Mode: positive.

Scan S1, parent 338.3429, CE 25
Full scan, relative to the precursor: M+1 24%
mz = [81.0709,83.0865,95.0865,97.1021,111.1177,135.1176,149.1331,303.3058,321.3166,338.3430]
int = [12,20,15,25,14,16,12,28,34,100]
ann = ["C6H9+","C6H11+","C7H11+","C7H13+","C8H15+","C10H15+","C11H17+","","","C22H44NO+ (precursor)"]
Best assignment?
The ion is C22H44NO+. Confidence 1.00. Observed at 369 s.

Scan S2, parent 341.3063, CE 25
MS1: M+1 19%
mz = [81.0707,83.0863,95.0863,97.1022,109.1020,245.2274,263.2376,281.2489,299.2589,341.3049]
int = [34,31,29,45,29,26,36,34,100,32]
ann = ["C6H9+","C6H11+","C7H11+","C7H13+","C8H13+","","","C18H33O2+ (loss of C3H8O)","","C21H41O3+ (precursor)"]
Identity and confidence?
C21H41O3+; most likely C21H40O3 as [M+H]+. No structure assigned. Confidence 0.82. Observed at 370 s.

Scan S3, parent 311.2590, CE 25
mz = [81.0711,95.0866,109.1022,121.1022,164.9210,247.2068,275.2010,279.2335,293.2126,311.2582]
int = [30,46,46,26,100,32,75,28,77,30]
ann = ["C6H9+","C7H11+","C8H13+","C9H13+","","C17H27O+ (loss of C2H8O2)","","C18H31O2+ (loss of CH4O)","","C19H35O3+ (precursor)"]
What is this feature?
The ion is C19H35O3+. This scan alone may not settle the call. Confidence 0.98. The spectrum may be mixed. Observed at 370 s.

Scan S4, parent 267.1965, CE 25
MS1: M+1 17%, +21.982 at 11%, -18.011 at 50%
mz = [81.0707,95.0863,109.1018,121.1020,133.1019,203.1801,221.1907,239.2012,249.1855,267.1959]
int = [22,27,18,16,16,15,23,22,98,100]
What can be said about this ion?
Precursor loses CO to 239.2012, CH2O2 to 221.1907, CH2O2 + H2O to 203.1801. Low-mass fragments fit 133.1019 C10H13+, 121.1020 C9H13+, 109.1018 C8H13+, 95.0863 C7H11+, 81.0707 C6H9+. Formula: undetermined. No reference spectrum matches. Observed at 372 s.

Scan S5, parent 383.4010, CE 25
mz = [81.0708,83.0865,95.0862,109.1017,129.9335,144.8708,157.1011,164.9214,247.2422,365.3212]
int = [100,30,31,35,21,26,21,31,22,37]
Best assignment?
Low-mass fragments fit 109.1017 C8H13+, 95.0862 C7H11+, 83.0865 C6H11+, 81.0708 C6H9+. Formula: undetermined. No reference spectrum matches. The spectrum may be mixed. Observed at 372 s.

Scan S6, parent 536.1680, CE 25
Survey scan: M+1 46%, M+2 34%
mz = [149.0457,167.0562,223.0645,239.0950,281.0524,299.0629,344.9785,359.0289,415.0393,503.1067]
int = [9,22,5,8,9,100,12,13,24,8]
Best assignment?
Reads as siloxane background ion. Confidence 0.95. Observed at 372 s.

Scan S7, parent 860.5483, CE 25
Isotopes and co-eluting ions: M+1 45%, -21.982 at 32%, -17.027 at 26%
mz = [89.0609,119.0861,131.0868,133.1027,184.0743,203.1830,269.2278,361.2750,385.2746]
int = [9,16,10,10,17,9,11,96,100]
ann = ["","C9H11+","C10H11+","C10H13+","C5H15NO4P+","","C20H29+","","C18H42O6P+"]
Which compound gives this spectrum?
Best ion formula, uncertain: C48H79NO10P+. Observed at 373 s.

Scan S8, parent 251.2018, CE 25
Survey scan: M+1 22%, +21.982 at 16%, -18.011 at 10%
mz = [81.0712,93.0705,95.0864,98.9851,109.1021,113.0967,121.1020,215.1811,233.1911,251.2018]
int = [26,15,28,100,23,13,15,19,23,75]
ann = ["C6H9+","C7H9+","C7H11+","","C8H13+","C7H13O+","C9H13+","C16H23+ (loss of 2 H2O)","C16H25O+ (loss of H2O)","C16H27O2+ (precursor)"]
What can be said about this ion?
The ion is C16H27O2+. Confidence 1.00. Observed at 373 s.

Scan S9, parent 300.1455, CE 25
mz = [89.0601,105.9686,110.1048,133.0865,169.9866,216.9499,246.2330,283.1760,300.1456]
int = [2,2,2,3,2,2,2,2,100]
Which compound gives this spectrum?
Best ion formula, uncertain: C14H22NO6+. The call may need more than this one scan. The spectrum may be mixed. Observed at 374 s.

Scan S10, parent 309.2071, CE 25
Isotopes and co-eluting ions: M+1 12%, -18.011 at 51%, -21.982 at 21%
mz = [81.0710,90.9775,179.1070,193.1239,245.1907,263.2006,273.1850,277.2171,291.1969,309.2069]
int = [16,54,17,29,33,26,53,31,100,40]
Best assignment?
Best ion formula, uncertain: C18H29O4+. The call may need more than this one scan. Observed at 375 s.

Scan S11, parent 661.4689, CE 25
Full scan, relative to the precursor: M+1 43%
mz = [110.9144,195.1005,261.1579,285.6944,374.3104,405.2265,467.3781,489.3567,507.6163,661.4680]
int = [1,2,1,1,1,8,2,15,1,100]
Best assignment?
Best ion formula, uncertain: C37H66NaO8+. This scan alone may not settle the call. Observed at 376 s.

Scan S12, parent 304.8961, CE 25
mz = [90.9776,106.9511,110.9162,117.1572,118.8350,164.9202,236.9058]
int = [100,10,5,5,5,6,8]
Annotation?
Reads as inorganic or metal-containing ion. This scan alone may not settle the call. Confidence 0.78. Observed at 376 s.

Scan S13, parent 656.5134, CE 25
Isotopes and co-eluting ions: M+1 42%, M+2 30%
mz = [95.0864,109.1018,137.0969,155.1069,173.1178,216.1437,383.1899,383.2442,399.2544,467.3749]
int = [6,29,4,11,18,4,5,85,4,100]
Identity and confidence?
The ion is C37H70NO8+. Observed at 377 s.

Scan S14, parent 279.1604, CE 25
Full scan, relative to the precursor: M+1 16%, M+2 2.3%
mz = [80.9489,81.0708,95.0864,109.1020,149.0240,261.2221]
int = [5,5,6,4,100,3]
ann = ["","C6H9+","C7H11+","C8H13+","C8H5O3+",""]
What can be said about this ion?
C16H23O4+; most likely C16H22O4 as [M+H]+. No structure assigned. Class: Benzene and substituted derivatives. Confidence 0.95. Observed at 377 s.
Candidates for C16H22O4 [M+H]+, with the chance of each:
Dibutyl phthalate, CCCCOC(=O)c1ccccc1C(=O)OCCCC, p=0.30
Diisobutyl phthalate, CC(C)COC(=O)c1ccccc1C(=O)OCC(C)C, p=0.08
other, p=0.62

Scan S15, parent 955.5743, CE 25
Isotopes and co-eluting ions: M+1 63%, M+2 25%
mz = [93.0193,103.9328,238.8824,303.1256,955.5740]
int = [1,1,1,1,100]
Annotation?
Best ion formula, uncertain: C56H84KO10+. This ion alone may not settle the call. Observed at 378 s.

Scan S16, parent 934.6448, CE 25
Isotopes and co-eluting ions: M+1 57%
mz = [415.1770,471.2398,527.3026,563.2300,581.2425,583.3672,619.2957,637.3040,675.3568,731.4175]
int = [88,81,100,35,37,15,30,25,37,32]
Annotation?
Best ion formula, uncertain: C56H88NO10+. Observed at 378 s.

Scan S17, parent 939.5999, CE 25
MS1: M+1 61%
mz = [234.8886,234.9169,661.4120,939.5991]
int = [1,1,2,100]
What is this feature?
Best ion formula, uncertain: C56H84NaO10+. This ion alone may not settle the call. Observed at 378 s.

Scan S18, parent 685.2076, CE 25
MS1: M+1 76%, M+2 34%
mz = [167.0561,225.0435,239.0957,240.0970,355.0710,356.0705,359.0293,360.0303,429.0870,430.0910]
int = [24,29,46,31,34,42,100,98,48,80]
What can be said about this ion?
Reads as siloxane background ion. Confidence 0.95. Observed at 379 s.

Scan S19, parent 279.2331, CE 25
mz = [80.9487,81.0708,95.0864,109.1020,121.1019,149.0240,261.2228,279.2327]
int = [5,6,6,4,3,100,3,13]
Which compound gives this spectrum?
The ion is C18H31O2+. Much of the strong signal is not assigned to this ion. The spectrum may be mixed. Observed at 379 s.

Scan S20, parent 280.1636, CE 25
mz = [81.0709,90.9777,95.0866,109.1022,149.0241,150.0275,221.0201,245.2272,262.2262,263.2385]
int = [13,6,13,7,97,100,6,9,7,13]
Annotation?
The ion is C16H23O4+. Class: Benzene and substituted derivatives. What was isolated is the M+1 isotope of that ion. Confidence 0.98. The spectrum may be mixed. Observed at 380 s.

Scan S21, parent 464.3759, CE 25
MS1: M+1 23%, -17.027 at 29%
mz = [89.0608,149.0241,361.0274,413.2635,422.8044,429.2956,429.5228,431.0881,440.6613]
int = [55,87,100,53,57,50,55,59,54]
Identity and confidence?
Best ion formula, uncertain: C28H50NO4+. Much of the strong signal is not assigned to this ion. Observed at 380 s.

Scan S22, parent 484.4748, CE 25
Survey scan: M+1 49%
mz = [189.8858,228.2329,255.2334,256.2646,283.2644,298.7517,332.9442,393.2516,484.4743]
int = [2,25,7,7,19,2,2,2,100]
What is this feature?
Best ion formula, uncertain: C30H62NO3+. This scan alone may not settle the call. Observed at 380 s.

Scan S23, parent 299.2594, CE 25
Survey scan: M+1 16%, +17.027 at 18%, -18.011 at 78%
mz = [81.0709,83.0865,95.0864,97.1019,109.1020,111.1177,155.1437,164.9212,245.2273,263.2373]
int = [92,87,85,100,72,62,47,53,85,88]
ann = ["C6H9+","C6H11+","C7H11+","C7H13+","C8H13+","C8H15+","C10H19O+","","",""]
Which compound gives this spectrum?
C18H35O3+; most likely C18H34O3 as [M+H]+. No structure assigned. Confidence 0.80. Observed at 380 s.
Candidates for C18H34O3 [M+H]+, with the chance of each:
FA 18:1+1O, CCCCCCCCC1OC1CCCCCCCC(=O)O, p=0.11
10-Oxooctadecanoic acid, CCCCCCCCC(=O)CCCCCCCCC(=O)O, p=0.05
12-Oxooctadecanoic acid, CCCCCCC(=O)CCCCCCCCCCC(=O)O, p=0.04
other, p=0.80

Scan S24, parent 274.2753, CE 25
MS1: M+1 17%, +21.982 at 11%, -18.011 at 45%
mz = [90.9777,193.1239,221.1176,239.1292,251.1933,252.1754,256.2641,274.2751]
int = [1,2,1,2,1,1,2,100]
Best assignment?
The ion is C16H36NO2+. Observed at 381 s.

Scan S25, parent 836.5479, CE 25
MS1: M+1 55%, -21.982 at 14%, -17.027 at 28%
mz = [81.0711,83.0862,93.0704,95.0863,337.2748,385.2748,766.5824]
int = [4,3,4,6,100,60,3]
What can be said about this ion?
The ion is C46H79NO10P+. Observed at 382 s.

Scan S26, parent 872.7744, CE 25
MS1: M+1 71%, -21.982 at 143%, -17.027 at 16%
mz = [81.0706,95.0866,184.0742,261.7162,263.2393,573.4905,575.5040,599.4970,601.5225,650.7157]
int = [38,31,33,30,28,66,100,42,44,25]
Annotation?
Low-mass fragments fit 95.0866 C7H11+, 81.0706 C6H9+. Formula: undetermined. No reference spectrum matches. Observed at 383 s.

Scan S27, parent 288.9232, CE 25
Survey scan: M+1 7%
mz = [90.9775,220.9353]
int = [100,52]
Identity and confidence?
Reads as inorganic or metal-containing ion. Confidence 0.65. Observed at 383 s.

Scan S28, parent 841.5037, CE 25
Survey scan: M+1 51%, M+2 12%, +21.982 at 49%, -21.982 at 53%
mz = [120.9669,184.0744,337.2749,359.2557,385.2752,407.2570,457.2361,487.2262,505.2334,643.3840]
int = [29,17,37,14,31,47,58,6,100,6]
ann = ["","C9H12O4+•","C19H38NaO3+","","","C18H41NaO6P+","C21H39NaO7P+","C25H37NaO6P+","",""]
Best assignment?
Best ion formula, uncertain: C46H75NaO10P+. Class: Glycerophospholipids. Confidence 0.90. Observed at 384 s.

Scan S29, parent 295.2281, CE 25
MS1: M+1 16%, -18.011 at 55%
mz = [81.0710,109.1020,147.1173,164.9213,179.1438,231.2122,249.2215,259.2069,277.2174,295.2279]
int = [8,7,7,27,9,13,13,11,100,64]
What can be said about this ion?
The ion is C18H31O3+. Observed at 384 s.

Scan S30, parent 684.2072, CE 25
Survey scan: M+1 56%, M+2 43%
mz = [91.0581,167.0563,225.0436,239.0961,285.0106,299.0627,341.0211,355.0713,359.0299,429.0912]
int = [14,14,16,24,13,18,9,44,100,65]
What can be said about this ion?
Reads as siloxane background ion. Confidence 0.95. Observed at 386 s.

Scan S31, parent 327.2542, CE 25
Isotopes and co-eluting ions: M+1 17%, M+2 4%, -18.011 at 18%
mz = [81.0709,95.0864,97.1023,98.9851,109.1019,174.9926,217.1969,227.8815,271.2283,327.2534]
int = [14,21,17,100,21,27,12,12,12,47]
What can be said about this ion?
The ion is C19H35O4+. This scan alone may not settle the call. Observed at 386 s.

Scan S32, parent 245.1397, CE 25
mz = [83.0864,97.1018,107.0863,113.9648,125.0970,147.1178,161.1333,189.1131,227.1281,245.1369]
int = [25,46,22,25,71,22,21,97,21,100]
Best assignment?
Formula candidates: C12H21O5+ 0.96. Top candidate: [M+H]+ of C12H20O5. Under C12H21O5+: main product ions: 189.1131 C9H17O4+, 147.1178 C11H15+, 125.0970 C8H13O+, 107.0863 C8H11+, 97.1018 C7H13+, 83.0864 C6H11+. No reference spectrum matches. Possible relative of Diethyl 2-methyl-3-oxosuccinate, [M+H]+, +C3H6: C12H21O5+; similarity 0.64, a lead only. The spectrum may be mixed. Observed at 388 s.

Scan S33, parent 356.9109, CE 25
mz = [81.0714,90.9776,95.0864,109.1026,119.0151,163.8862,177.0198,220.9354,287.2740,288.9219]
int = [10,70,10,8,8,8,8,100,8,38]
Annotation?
Low-mass fragments fit 109.1026 C8H13+, 95.0864 C7H11+. Formula: undetermined. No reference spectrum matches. Observed at 389 s.

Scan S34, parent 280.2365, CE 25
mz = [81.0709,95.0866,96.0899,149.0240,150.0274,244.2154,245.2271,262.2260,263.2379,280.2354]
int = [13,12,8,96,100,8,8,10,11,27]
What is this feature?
The ion is C18H31O2+. What was isolated is the M+1 isotope of that ion. The spectrum may be mixed. Observed at 392 s.

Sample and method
Species: Mus musculus
MS platform: Thermo Q Exactive Plus Orbitrap
Study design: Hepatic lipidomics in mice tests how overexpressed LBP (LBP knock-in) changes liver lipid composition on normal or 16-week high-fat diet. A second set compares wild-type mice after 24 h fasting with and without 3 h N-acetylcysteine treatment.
Method: positive mode, reversed phase C18
Time: 16 weeks
Material: liver
Treatment: high-fat diet
Genotype: wild type
Dataset: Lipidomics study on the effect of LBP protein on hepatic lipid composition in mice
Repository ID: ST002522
